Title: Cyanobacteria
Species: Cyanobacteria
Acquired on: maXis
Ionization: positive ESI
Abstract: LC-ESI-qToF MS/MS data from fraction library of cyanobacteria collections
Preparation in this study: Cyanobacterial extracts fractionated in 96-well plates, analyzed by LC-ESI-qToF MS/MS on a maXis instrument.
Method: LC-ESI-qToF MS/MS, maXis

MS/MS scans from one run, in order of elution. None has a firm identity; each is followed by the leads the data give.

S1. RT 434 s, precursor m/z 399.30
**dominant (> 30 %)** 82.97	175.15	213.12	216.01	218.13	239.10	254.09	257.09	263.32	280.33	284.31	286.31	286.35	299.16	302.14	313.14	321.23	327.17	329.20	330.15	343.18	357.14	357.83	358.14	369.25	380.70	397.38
Ion formula probably C25H39N2O2+. A better scan would help confirm this.

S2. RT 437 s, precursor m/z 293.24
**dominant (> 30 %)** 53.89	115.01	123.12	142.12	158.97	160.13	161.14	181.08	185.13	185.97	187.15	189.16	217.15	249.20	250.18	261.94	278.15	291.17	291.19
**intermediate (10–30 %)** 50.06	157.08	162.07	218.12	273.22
Ion formula probably C14H33N2O4+.

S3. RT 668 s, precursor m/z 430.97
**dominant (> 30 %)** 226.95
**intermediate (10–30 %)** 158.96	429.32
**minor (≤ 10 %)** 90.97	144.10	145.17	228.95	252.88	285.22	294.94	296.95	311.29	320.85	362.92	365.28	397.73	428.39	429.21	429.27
Likely inorganic or metal-containing ion.
